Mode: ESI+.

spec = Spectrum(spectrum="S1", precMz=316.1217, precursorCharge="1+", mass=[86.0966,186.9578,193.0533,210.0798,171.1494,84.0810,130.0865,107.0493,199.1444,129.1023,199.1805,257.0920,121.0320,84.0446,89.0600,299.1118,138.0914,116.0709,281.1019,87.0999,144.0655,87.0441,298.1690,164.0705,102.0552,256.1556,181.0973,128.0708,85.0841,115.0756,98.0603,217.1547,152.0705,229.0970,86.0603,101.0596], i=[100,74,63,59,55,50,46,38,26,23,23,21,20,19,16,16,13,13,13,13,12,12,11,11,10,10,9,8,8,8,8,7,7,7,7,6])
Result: Ion formula probably C14H22NO5S+. (p = 0.56). Retention 3.1 min.
Annotated peaks: 84.0446 = C4H6NO+; 84.0810 = C5H10N+; 86.0603 = C4H8NO+; 86.0966 = C5H12N+; 87.0441 = C4H7O2+; 89.0600 = C4H9O2+; 98.0603 = C5H8NO+; 101.0596 = C5H9O2+; 102.0552 = C4H8NO2+; 107.0493 = C7H7O+; 115.0756 = C6H11O2+; 116.0709 = C5H10NO2+; 121.0320 = C4H9O2S+; 128.0708 = C6H10NO2+; 130.0865 = C6H12NO2+; 138.0914 = C8H12NO+; 144.0655 = C6H10NO3+; 152.0705 = C8H10NO2+; 164.0705 = C9H10NO2+; 193.0533 = C7H13O4S+; 210.0798 = C7H16NO4S+; 256.1556 = C13H22NO4+ (COS lost)

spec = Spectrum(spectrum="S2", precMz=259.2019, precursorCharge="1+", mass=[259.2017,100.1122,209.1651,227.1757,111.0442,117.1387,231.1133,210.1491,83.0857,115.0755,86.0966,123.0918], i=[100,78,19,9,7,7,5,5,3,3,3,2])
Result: [M+H]+ of C13H26N2O3; best candidate, uncertain: 7-(6-aminohexylamino)-7-oxoheptanoic acid, NCCCCCCNC(=O)CCCCCC(=O)O. Likely class: Fatty Acyls. (p = 0.53). Retention 3.1 min.
Possible structures for C13H26N2O3 [M+H]+ (probability): 7-(6-aminohexylamino)-7-oxoheptanoic acid, NCCCCCCNC(=O)CCCCCC(=O)O: 0.53; methyl 6-(6-aminohexylamino)-6-oxohexanoate, COC(=O)CCCCC(=O)NCCCCCCN: 0.07; other: 0.40
Annotated peaks: 100.1122 = C6H14N+; 111.0442 = C6H7O2+; 117.1387 = C6H17N2+; 209.1651 = C12H21N2O+ (CH6O2 lost); 210.1491 = C12H20NO2+ (CH7NO lost); 227.1757 = C12H23N2O2+ (CH4O lost); 259.2017 = C13H27N2O3+ (precursor)

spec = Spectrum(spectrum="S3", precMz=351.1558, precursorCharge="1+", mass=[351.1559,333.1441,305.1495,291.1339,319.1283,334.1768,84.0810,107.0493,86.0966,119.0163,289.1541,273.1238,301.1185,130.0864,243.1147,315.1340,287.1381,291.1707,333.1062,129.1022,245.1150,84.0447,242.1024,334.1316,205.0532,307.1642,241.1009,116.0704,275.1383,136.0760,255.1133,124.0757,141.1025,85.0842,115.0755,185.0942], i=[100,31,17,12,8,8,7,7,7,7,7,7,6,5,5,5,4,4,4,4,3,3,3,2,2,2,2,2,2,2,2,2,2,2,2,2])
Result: Ion formula probably C17H23N2O6+. A better scan would help confirm this. (p = 0.88). Retention 3.1 min.
Annotated peaks: 84.0447 = C4H6NO+; 84.0810 = C5H10N+; 86.0966 = C5H12N+; 107.0493 = C7H7O+; 115.0755 = C6H11O2+; 116.0704 = C5H10NO2+; 124.0757 = C7H10NO+; 129.1022 = C6H13N2O+; 130.0864 = C6H12NO2+; 136.0760 = C8H10NO+; 141.1025 = C7H13N2O+; 242.1024 = C11H16NO5+; 255.1133 = C15H15N2O2+ (C2H8O4 lost); 273.1238 = C15H17N2O3+ (C2H6O3 lost); 289.1541 = C16H21N2O3+ (CH2O3 lost); 291.1339 = C15H19N2O4+ (C2H4O2 lost); 301.1185 = C16H17N2O4+ (CH6O2 lost); 305.1495 = C16H21N2O4+ (CH2O2 lost); 315.1340 = C17H19N2O4+ (2 H2O lost); 319.1283 = C16H19N2O5+ (CH4O lost); 333.1441 = C17H21N2O5+ (H2O lost); 351.1559 = C17H23N2O6+ (precursor)

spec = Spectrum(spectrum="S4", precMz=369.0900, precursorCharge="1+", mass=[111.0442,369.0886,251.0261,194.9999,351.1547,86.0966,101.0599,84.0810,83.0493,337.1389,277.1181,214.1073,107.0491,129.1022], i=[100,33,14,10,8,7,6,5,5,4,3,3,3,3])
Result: By mass alone: 111.0442 C6H7O2+, 101.0599 C5H9O2+, 86.0966 C5H12N+, 84.0810 C5H10N+, 83.0493 C5H7O+. Retention 3.1 min.

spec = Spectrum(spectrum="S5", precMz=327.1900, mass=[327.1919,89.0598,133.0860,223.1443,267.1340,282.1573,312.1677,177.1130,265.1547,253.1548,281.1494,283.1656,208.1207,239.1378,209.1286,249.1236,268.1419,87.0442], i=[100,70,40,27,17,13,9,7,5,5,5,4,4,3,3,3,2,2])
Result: By mass alone: 133.0860 C6H13O3+, 89.0598 C4H9O2+. Possible markers: 133.0860 (polyethylene glycol unit), 89.0598 (polyethylene glycol unit). Retention 3.2 min.

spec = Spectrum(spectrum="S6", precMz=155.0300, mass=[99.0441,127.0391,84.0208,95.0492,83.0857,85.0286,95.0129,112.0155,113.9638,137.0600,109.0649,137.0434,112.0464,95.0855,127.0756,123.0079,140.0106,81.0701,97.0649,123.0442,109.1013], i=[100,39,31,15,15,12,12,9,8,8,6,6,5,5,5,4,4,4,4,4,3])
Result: By mass alone: 99.0441 C5H7O2+, 85.0286 C4H5O2+. Retention 3.2 min.

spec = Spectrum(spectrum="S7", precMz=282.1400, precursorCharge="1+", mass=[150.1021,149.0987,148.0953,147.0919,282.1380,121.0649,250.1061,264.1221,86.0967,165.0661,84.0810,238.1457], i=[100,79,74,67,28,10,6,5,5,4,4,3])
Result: By mass alone: 147.0919 C9H11N2+. Retention 3.3 min.

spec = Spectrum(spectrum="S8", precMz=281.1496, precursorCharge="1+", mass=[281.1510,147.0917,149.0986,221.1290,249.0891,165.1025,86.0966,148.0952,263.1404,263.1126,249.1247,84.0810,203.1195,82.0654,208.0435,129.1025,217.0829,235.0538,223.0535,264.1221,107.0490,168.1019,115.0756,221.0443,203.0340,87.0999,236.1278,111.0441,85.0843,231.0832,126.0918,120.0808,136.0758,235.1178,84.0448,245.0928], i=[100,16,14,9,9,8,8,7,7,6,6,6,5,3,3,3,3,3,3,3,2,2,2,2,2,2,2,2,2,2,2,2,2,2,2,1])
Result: Ion formula probably C14H21N2O4+. (p = 0.59). Retention 3.3 min.
Possible structures for C14H20N2O4 [M+H]+ (probability): CCCC(O)c1ccc(C(=O)NC(C)C(=O)OC)nc1 (in silico): 0.04; COC(=O)CNC(=O)c1ccc(CCCC(C)O)cn1 (in silico): 0.03; CCC(O)Cc1ccc(C(=O)NC(C)C(=O)OC)nc1 (in silico): 0.03; other: 0.90
Annotated peaks: 82.0654 = C5H8N+; 84.0448 = C4H6NO+; 84.0810 = C5H10N+; 86.0966 = C5H12N+; 107.0490 = C7H7O+; 111.0441 = C6H7O2+; 115.0756 = C6H11O2+; 120.0808 = C8H10N+; 126.0918 = C7H12NO+; 129.1025 = C6H13N2O+; 136.0758 = C8H10NO+; 147.0917 = C9H11N2+; 165.1025 = C9H13N2O+; 168.1019 = C9H14NO2+; 221.1290 = C12H17N2O2+ (C2H4O2 lost); 236.1278 = C13H18NO3+ (CH3NO lost); 263.1404 = C14H19N2O3+ (H2O lost); 281.1510 = C14H21N2O4+ (precursor)

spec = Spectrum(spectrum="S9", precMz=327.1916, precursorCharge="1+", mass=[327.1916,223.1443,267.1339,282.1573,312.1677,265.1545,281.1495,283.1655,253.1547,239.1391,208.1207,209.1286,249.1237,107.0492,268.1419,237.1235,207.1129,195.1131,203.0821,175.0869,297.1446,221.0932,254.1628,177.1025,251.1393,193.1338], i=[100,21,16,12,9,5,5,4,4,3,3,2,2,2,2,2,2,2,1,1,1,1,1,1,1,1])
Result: Ion formula probably C16H27N2O5+. (p = 0.62). Retention 3.4 min.
Annotated peaks: 107.0492 = C7H7O+; 175.0869 = C10H11N2O+; 195.1131 = C10H15N2O2+; 207.1129 = C11H15N2O2+; 208.1207 = C11H16N2O2+•; 209.1286 = C11H17N2O2+; 223.1443 = C12H19N2O2+; 237.1235 = C12H17N2O3+ (C4H10O2 lost); 239.1391 = C12H19N2O3+ (C4H8O2 lost); 249.1237 = C13H17N2O3+ (C3H10O2 lost); 253.1547 = C13H21N2O3+ (C3H6O2 lost); 265.1545 = C14H21N2O3+ (C2H6O2 lost); 267.1339 = C13H19N2O4+ (C3H8O lost); 281.1495 = C14H21N2O4+ (C2H6O lost); 282.1573 = C14H22N2O4+•; 283.1655 = C14H23N2O4+ (C2H4O lost); 297.1446 = C14H21N2O5+ (C2H6 lost); 312.1677 = C15H24N2O5+•; 327.1916 = C16H27N2O5+ (precursor)

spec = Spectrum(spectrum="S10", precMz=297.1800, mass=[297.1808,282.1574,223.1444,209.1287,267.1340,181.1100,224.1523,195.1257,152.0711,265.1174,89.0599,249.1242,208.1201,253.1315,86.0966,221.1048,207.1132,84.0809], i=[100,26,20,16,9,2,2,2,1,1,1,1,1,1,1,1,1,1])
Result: Formula candidates: C15H25N2O4+ (97% of fragment height). Retention 3.4 min.

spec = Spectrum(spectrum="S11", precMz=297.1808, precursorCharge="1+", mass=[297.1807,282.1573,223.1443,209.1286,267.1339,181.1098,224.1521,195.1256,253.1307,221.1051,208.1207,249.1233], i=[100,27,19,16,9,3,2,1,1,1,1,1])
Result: Ion formula probably C15H25N2O4+. Another ion of the same compound would help confirm this. (p = 0.57). Retention 3.5 min.
Annotated peaks: 209.1286 = C11H17N2O2+ (C4H8O2 lost); 223.1443 = C12H19N2O2+ (C3H6O2 lost); 267.1339 = C13H19N2O4+ (C2H6 lost); 282.1573 = C14H22N2O4+•; 297.1807 = C15H25N2O4+ (precursor)

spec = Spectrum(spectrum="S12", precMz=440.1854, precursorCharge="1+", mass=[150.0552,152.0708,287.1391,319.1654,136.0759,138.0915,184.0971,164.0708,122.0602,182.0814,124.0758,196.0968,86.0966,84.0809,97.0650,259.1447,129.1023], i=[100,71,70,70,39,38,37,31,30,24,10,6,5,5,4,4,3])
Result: C20H30N3O6S+; most likely C20H29N3O6S as [M+H]+. No structure assigned. (p = 0.87). Retention 3.6 min.
Annotated peaks: 84.0809 = C5H10N+; 86.0966 = C5H12N+; 122.0602 = C7H8NO+; 124.0758 = C7H10NO+; 136.0759 = C8H10NO+; 138.0915 = C8H12NO+; 150.0552 = C8H8NO2+; 152.0708 = C8H10NO2+; 164.0708 = C9H10NO2+; 182.0814 = C9H12NO3+; 184.0971 = C9H14NO3+; 196.0968 = C10H14NO3+; 287.1391 = C16H19N2O3+; 319.1654 = C17H23N2O4+

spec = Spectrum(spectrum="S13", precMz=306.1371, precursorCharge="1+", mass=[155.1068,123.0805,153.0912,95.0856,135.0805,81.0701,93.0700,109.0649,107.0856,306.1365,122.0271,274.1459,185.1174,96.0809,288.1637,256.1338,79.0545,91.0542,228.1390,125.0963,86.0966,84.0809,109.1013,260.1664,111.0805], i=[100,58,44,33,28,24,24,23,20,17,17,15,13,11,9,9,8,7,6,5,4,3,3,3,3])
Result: C13H24NO5S+; most likely C13H23NO5S as [M+H]+. No structure assigned. (p = 0.75). Retention 3.7 min.
Annotated peaks: 79.0545 = C6H7+; 81.0701 = C6H9+; 91.0542 = C7H7+; 93.0700 = C7H9+; 95.0856 = C7H11+; 96.0809 = C6H10N+; 107.0856 = C8H11+; 109.0649 = C7H9O+; 122.0271 = C3H8NO2S+; 123.0805 = C8H11O+; 125.0963 = C8H13O+; 135.0805 = C9H11O+; 153.0912 = C9H13O2+; 155.1068 = C9H15O2+; 185.1174 = C10H17O3+; 306.1365 = C13H24NO5S+ (precursor)

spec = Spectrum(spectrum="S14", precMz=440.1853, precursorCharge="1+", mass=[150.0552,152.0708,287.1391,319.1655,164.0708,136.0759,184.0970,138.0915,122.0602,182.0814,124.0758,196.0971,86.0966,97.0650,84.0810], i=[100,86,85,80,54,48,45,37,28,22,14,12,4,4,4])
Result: C20H30N3O6S+; most likely C20H29N3O6S as [M+H]+. No structure assigned. (p = 0.87). Retention 3.7 min.
Annotated peaks: 86.0966 = C5H12N+; 122.0602 = C7H8NO+; 124.0758 = C7H10NO+; 136.0759 = C8H10NO+; 138.0915 = C8H12NO+; 150.0552 = C8H8NO2+; 152.0708 = C8H10NO2+; 164.0708 = C9H10NO2+; 182.0814 = C9H12NO3+; 184.0970 = C9H14NO3+; 196.0971 = C10H14NO3+; 287.1391 = C16H19N2O3+; 319.1655 = C17H23N2O4+

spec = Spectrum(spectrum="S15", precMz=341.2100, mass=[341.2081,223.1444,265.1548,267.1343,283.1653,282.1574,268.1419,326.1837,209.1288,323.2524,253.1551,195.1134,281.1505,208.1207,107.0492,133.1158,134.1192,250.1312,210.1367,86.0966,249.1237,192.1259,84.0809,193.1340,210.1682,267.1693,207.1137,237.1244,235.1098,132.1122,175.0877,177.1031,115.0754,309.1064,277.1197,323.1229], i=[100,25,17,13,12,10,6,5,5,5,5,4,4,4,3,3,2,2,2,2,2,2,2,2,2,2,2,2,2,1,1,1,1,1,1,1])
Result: By mass alone: 115.0754 C6H11O2+, 107.0492 C7H7O+, 86.0966 C5H12N+, 84.0809 C5H10N+. Retention 3.7 min.

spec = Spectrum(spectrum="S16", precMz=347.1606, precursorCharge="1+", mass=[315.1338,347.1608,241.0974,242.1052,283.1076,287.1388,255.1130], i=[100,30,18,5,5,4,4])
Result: Tentatively COc1cc(-c2nc3c(n2O)C(=O)CC(C)(C)C3)cc(OC)c1OC or a related isomer (C18H22N2O5, [M+H]+). (p = 0.52). Retention 3.8 min.
Annotated peaks: 241.0974 = C14H13N2O2+; 283.1076 = C16H15N2O3+ (C2H8O2 lost); 315.1338 = C17H19N2O4+ (CH4O lost); 347.1608 = C18H23N2O5+ (precursor)

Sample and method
Source given for the study: environmental samples
Mass spectrometer: Q Exactive
Preparation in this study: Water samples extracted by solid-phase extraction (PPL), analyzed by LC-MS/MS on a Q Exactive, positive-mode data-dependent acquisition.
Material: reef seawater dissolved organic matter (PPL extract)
Setting: coral reef, Moorea
Extract: solid-phase extraction (PPL)
Data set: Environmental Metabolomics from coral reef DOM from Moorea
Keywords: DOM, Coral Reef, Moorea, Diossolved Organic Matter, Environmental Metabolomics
